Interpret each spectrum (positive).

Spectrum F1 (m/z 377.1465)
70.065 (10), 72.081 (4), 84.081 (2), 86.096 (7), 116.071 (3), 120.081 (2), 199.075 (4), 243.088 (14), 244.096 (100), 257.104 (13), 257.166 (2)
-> Formula candidates: C17H21N4O6+ (score 0.57, explains 94%). The first would be C17H20N4O6 as [M+H]+. Assuming C17H21N4O6+: fragments: 257.104 C13H13N4O2+, 244.096 C14H14NO3+, 243.088 C12H11N4O2+, 199.075 C13H11O2+, 86.096 C5H12N+, 72.081 C4H10N+, 70.065 C4H8N+. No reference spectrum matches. Eluted at 4.3 min.

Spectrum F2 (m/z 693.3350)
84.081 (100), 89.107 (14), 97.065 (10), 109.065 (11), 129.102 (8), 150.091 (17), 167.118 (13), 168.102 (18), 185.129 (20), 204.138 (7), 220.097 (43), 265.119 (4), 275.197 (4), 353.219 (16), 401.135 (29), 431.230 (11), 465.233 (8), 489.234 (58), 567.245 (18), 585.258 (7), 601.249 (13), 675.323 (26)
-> Precursor loses H2O to 675.323. Formula candidates: C39H47F2N2O7+ (score 0.87, explains 100%); C36H50N2NaO10+ (score 0.08, explains 96%). The first would be C39H46F2N2O7 as [M+H]+. Assuming C39H47F2N2O7+: fragment formulas: 675.323 C39H45F2N2O6+, 585.258 C34H37N2O7+, 489.234 C30H31F2N2O2+, 431.230 C28H29F2N2+, 275.197 C13H27N2O4+, 204.138 C13H18NO+, 185.129 C9H17N2O2+, 168.102 C9H14NO2+, 167.118 C9H15N2O+, 150.091 C9H12NO+, 129.102 C6H13N2O+, 109.065 C7H9O+, 97.065 C6H9O+, 89.107 C4H13N2+, 84.081 C5H10N+. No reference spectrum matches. Eluted at 4.4 min.

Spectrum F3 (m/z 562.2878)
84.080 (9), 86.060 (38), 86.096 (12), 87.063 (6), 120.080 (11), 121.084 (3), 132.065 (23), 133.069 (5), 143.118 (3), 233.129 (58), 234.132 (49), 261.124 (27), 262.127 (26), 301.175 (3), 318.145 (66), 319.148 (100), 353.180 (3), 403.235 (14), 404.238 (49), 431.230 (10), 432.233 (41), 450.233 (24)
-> Likely formula C27H39N5O8 ([M+H]+, ion C27H40N5O8+). A better scan would help confirm this. Eluted at 4.3 min.
Fragment ions: 450.233: C21H32N5O6+; 432.233: C19H34N3O8+; 431.230: C22H31N4O5+; 404.238: C18H34N3O7+; 403.235: C21H31N4O4+; 319.148: C11H21N5O6+•; 318.145: C16H20N3O4+; 261.124: C14H17N2O3+; 233.129: C13H17N2O2+; 132.065: C5H10NO3+; 120.080: C8H10N+; 86.096: C5H12N+; 86.060: C4H8NO+; 84.080: C5H10N+

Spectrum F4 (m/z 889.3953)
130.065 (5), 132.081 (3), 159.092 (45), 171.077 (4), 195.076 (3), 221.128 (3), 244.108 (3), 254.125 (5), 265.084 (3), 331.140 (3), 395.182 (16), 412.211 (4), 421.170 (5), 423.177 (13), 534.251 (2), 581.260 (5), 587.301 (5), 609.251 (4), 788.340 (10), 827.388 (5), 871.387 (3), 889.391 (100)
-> Small ions: 171.077 C7H11N2O3+, 159.092 C10H11N2+, 132.081 C9H10N+, 130.065 C9H8N+. Formula: undetermined. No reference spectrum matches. Eluted at 4.6 min.

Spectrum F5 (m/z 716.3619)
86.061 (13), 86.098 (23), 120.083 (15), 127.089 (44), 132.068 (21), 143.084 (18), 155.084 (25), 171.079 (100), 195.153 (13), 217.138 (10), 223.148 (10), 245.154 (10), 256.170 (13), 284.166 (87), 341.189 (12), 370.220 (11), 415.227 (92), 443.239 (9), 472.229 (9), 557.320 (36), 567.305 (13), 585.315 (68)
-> Likely formula C34H49N7O10 ([M+H]+, ion C34H50N7O10+). A better scan would help confirm this. Eluted at 4.5 min.
Fragment ions: 256.170: C17H22NO+; 245.154: C16H21O2+; 223.148: C17H19+; 171.079: C10H9N3+•; 132.068: C8H8N2+•

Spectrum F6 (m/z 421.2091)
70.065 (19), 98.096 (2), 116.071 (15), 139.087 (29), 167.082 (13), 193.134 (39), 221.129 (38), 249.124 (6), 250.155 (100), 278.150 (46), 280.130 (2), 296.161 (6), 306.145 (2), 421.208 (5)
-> Small ions: 167.082 C8H11N2O2+, 139.087 C7H11N2O+, 116.071 C5H10NO2+, 70.065 C4H8N+. Formula candidates: C20H29N4O6+ (score 0.42, explains 100%). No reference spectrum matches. Eluted at 4.6 min.

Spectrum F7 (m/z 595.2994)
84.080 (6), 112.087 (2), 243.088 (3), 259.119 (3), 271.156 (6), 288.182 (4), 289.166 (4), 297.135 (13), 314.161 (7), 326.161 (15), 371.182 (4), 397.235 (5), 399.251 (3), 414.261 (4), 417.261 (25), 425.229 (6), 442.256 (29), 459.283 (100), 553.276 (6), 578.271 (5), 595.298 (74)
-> Small ions: 84.080 C5H10N+. Formula: undetermined. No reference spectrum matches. Eluted at 4.5 min.

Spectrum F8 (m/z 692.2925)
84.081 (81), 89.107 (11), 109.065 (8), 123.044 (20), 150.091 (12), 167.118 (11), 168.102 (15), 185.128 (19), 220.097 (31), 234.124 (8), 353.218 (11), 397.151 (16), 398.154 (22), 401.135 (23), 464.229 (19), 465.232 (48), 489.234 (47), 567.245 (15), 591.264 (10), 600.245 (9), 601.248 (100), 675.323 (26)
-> Small ions: 167.118 C9H15N2O+, 150.091 C9H12NO+, 123.044 C7H7O2+, 109.065 C7H9O+, 89.107 C4H13N2+, 84.081 C5H10N+. Formula: undetermined. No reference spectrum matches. Eluted at 4.5 min.

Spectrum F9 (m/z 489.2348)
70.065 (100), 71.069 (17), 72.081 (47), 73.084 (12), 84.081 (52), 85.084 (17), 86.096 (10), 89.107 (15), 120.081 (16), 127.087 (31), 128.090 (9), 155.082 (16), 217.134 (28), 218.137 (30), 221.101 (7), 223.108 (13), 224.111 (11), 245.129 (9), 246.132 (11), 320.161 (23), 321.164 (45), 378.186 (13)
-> Tentatively Cepaciachelin, NCCCCNC(=O)C(CCCCNC(=O)c1cccc(O)c1O)NC(=O)c1cccc(O)c1O (C24H32N4O7, [M+H]+). Class: Benzene and substituted derivatives. A better scan would help confirm this. Eluted at 4.3 min.
Fragment ions: 320.161: C16H22N3O4+; 245.129: C14H17N2O2+; 223.108: C11H15N2O3+; 217.134: C13H17N2O+; 155.082: C7H11N2O2+; 127.087: C6H11N2O+; 120.081: C8H10N+; 89.107: C4H13N2+; 86.096: C5H12N+; 84.081: C5H10N+; 72.081: C4H10N+; 70.065: C4H8N+
Possible structures for C24H32N4O7 [M+H]+ (probability): Cepaciachelin, NCCCCNC(=O)C(CCCCNC(=O)c1cccc(O)c1O)NC(=O)c1cccc(O)c1O, p=0.68; something else, p=0.32

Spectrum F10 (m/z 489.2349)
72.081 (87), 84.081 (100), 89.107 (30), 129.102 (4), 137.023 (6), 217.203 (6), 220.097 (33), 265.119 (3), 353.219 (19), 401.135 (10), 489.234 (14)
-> Likely Cepaciachelin, NCCCCNC(=O)C(CCCCNC(=O)c1cccc(O)c1O)NC(=O)c1cccc(O)c1O (C24H32N4O7, [M+H]+). Class: Benzene and substituted derivatives. Eluted at 4.4 min.
Fragment ions: 489.234: C24H33N4O7+ (precursor); 401.135: C20H21N2O7+ (piece *C(=O)C(CCCCNC(=O)c1cccc(O)c1O)NC(=O)c1cccc(O)c1O); 353.219: C17H29N4O4+; 220.097: C12H14NO3+; 217.203: C10H25N4O+; 137.023: C7H5O3+ (piece *C(=O)c1cccc(O)c1O); 129.102: C6H13N2O+; 89.107: C4H13N2+ (piece *NCCCCN); 84.081: C5H10N+; 72.081: C4H10N+ (piece *CCCCN)
Possible structures for C24H32N4O7 [M+H]+ (probability): Cepaciachelin, NCCCCNC(=O)C(CCCCNC(=O)c1cccc(O)c1O)NC(=O)c1cccc(O)c1O, p=0.73; something else, p=0.27

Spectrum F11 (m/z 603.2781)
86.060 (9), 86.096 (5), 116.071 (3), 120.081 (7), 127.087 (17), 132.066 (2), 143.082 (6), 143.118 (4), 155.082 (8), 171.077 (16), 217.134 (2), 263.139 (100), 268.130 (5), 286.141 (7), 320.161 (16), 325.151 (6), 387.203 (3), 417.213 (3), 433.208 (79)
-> Small ions: 171.077 C7H11N2O3+, 155.082 C7H11N2O2+, 143.082 C6H11N2O2+, 127.087 C6H11N2O+, 120.081 C8H10N+, 86.096 C5H12N+, 86.060 C4H8NO+. Formula candidates: C28H39N6O9+ (score 0.20, explains 100%). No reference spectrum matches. Eluted at 4.4 min.

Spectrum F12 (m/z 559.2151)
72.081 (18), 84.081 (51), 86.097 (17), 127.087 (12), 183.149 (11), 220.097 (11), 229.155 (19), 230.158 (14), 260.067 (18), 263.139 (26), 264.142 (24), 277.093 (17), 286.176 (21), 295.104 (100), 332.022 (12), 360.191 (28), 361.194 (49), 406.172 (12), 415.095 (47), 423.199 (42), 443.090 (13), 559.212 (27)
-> Small ions: 127.087 C6H11N2O+, 86.097 C5H12N+, 84.081 C5H10N+, 72.081 C4H10N+. Formula: undetermined. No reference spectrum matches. Eluted at 4.7 min.

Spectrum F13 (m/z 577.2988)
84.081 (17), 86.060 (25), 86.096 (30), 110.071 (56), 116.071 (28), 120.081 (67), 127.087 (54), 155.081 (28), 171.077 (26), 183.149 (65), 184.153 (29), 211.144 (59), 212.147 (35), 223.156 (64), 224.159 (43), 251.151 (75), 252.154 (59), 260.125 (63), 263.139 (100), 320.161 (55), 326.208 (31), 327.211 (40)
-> Likely formula C27H40N6O8 ([M+H]+, ion C27H41N6O8+). Class: Carboxylic acids and derivatives. A better scan would help confirm this. Eluted at 4.2 min.
Fragment ions: 326.208: C16H28N3O4+; 320.161: C16H22N3O4+; 263.139: C14H19N2O3+; 260.125: C10H18N3O5+; 251.151: C12H19N4O2+; 223.156: C11H19N4O+; 211.144: C11H19N2O2+; 183.149: C10H19N2O+; 171.077: C7H11N2O3+; 155.081: C7H11N2O2+; 127.087: C6H11N2O+; 120.081: C8H10N+; 116.071: C5H10NO2+; 110.071: C5H8N3+; 86.096: C5H12N+; 86.060: C4H8NO+; 84.081: C5H10N+

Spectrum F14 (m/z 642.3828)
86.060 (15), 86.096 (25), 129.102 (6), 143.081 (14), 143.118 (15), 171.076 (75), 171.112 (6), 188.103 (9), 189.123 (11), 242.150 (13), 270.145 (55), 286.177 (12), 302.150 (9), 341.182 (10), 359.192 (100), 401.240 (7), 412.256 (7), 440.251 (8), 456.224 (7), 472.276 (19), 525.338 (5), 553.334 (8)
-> Likely formula C29H51N7O9 ([M+H]+, ion C29H52N7O9+). Class: Carboxylic acids and derivatives. Eluted at 4.5 min.
Fragment ions: 553.334: C26H45N6O7+; 525.338: C25H45N6O6+; 472.276: C21H38N5O7+; 456.224: C22H34NO9+; 440.251: C20H34N5O6+; 412.256: C19H34N5O5+; 401.240: C18H33N4O6+; 359.192: C15H27N4O6+; 302.150: C16H20N3O3+; 270.145: C12H20N3O4+; 242.150: C11H20N3O3+; 189.123: C8H17N2O3+; 188.103: C7H14N3O3+; 171.112: C8H15N2O2+; 171.076: C7H11N2O3+; 143.118: C7H15N2O+; 143.081: C6H11N2O2+; 129.102: C6H13N2O+; 86.096: C5H12N+; 86.060: C4H8NO+

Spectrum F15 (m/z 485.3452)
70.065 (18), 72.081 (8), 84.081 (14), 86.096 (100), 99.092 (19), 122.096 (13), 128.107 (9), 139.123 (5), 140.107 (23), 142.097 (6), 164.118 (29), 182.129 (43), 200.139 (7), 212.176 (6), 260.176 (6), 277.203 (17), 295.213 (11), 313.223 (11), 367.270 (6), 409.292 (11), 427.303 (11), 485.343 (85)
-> Likely formula C23H44N6O5 ([M+H]+, ion C23H45N6O5+). Class: Carboxylic acids and derivatives. Eluted at 4.5 min.
Fragment ions: 485.343: C23H45N6O5+ (precursor); 427.303: C20H39N6O4+; 409.292: C20H37N6O3+; 367.270: C19H35N4O3+; 313.223: C15H29N4O3+; 295.213: C15H27N4O2+; 277.203: C15H25N4O+; 260.176: C15H22N3O+; 212.176: C11H22N3O+; 200.139: C9H18N3O2+; 182.129: C9H16N3O+; 164.118: C9H14N3+; 142.097: C6H12N3O+; 140.107: C8H14NO+; 139.123: C8H15N2+; 128.107: C7H14NO+; 122.096: C8H12N+; 99.092: C5H11N2+; 86.096: C5H12N+; 84.081: C5H10N+; 72.081: C4H10N+; 70.065: C4H8N+

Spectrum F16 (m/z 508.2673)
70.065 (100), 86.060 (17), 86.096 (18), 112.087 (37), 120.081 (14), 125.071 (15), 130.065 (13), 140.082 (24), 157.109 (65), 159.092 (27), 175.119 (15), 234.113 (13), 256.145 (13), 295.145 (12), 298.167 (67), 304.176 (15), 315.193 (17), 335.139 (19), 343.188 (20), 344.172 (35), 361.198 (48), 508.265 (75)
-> [M+H]+ of C26H33N7O4; a weak lead is NC(N)=NCCCC(N)C(=O)NC(Cc1c[nH]c2ccccc12)C(=O)NC(Cc1ccccc1)C(=O)O or something close to it. Class: Polypeptides. Eluted at 4.4 min.
Fragment ions: 508.265: C26H34N7O4+ (precursor); 361.198: C17H25N6O3+; 344.172: C17H22N5O3+; 343.188: C17H23N6O2+; 335.139: C20H19N2O3+; 315.193: C16H23N6O+; 304.176: C15H22N5O2+; 298.167: C16H20N5O+; 295.145: C18H19N2O2+; 256.145: C15H18N3O+; 234.113: C13H16NO3+; 175.119: C6H15N4O2+; 159.092: C10H11N2+; 157.109: C6H13N4O+; 140.082: C6H10N3O+; 130.065: C9H8N+; 125.071: C6H9N2O+; 120.081: C8H10N+; 112.087: C5H10N3+; 86.096: C5H12N+; 86.060: C4H8NO+; 70.065: C4H8N+
Possible structures for C26H33N7O4 [M+H]+ (probability): NC(N)=NCCCC(N)C(=O)NC(Cc1c[nH]c2ccccc12)C(=O)NC(Cc1ccccc1)C(=O)O, p=0.53; something else, p=0.47

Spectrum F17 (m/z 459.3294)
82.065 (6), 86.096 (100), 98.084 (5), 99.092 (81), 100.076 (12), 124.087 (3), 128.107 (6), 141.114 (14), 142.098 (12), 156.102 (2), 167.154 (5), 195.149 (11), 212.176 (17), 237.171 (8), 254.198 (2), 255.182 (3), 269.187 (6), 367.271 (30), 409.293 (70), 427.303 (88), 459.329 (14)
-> Precursor loses CH4O to 427.303. Small ions: 142.098 C6H12N3O+, 141.114 C6H13N4+, 128.107 C7H14NO+, 100.076 C5H10NO+, 99.092 C5H11N2+, 86.096 C5H12N+, 82.065 C5H8N+. Formula candidates: C21H43N6O5+ (score 0.32, explains 100%). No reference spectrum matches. Eluted at 4.3 min.

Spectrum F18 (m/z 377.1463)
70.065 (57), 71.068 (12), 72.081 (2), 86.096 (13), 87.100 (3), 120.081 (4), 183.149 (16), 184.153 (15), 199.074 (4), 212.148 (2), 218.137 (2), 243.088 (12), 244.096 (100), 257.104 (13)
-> Small ions: 86.096 C5H12N+, 70.065 C4H8N+. Formula candidates: C17H21N4O6+ (score 0.28, explains 82%). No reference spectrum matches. Eluted at 4.3 min.

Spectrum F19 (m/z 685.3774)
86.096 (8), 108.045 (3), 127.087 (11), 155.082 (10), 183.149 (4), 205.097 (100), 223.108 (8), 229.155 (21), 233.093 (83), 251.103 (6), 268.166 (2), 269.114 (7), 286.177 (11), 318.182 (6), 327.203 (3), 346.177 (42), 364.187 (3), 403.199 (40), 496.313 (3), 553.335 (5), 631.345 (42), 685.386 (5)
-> Likely formula C31H52N6O11 ([M+H]+, ion C31H53N6O11+). Class: Carboxylic acids and derivatives. A better scan would help confirm this. Eluted at 4.2 min.
Fragment ions: 631.345: C31H47N6O8+; 553.335: C26H45N6O7+; 403.199: C20H27N4O5+; 346.177: C18H24N3O4+; 318.182: C17H24N3O3+; 286.177: C13H24N3O4+; 233.093: C12H13N2O3+; 229.155: C11H21N2O3+; 223.108: C11H15N2O3+; 205.097: C11H13N2O2+; 155.082: C7H11N2O2+; 127.087: C6H11N2O+; 86.096: C5H12N+

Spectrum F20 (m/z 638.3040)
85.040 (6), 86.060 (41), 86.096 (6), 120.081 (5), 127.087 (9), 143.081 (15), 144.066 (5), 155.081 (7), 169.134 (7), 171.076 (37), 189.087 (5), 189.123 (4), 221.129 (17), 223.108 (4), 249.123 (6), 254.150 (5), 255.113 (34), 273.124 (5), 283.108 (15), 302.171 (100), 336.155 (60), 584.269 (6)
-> Small ions: 171.076 C7H11N2O3+, 169.134 C9H17N2O+, 155.081 C7H11N2O2+, 143.081 C6H11N2O2+, 127.087 C6H11N2O+, 120.081 C8H10N+, 86.096 C5H12N+, 86.060 C4H8NO+, 85.040 C3H5N2O+. Formula: undetermined. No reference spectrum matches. Eluted at 4.2 min.

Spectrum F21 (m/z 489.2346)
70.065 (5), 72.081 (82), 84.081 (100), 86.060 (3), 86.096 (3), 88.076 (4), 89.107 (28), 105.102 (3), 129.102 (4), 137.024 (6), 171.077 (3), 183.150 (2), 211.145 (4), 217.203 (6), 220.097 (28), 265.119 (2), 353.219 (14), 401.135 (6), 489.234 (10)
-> Likely Cepaciachelin, NCCCCNC(=O)C(CCCCNC(=O)c1cccc(O)c1O)NC(=O)c1cccc(O)c1O (C24H32N4O7, [M+H]+). Class: Benzene and substituted derivatives. Eluted at 4.7 min.
Fragment ions: 489.234: C24H33N4O7+ (precursor); 401.135: C20H21N2O7+ (piece *C(=O)C(CCCCNC(=O)c1cccc(O)c1O)NC(=O)c1cccc(O)c1O); 353.219: C17H29N4O4+; 220.097: C12H14NO3+; 217.203: C10H25N4O+; 211.145: C11H19N2O2+; 137.024: C7H5O3+ (piece *C(=O)c1cccc(O)c1O); 129.102: C6H13N2O+; 89.107: C4H13N2+ (piece *NCCCCN); 88.076: C4H10NO+; 84.081: C5H10N+; 72.081: C4H10N+ (piece *CCCCN); 70.065: C4H8N+
Possible structures for C24H32N4O7 [M+H]+ (probability): Cepaciachelin, NCCCCNC(=O)C(CCCCNC(=O)c1cccc(O)c1O)NC(=O)c1cccc(O)c1O, p=0.73; something else, p=0.27

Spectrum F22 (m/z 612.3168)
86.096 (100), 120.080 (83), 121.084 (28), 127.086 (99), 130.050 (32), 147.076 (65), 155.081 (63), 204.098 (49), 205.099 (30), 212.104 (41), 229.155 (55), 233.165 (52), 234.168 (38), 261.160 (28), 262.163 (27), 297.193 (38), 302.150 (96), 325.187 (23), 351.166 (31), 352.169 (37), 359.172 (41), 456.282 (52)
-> Small ions: 147.076 C5H11N2O3+, 130.050 C5H8NO3+, 120.080 C8H10N+, 86.096 C5H12N+. Formula: undetermined. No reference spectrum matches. Eluted at 4.5 min.

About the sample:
Species: Burkholderia
Acquired on: Orbitrap ID-X
Sample: medium: 2S4G; method: Orbitrap ID-X LC-MS/MS; extract: butanol
Title: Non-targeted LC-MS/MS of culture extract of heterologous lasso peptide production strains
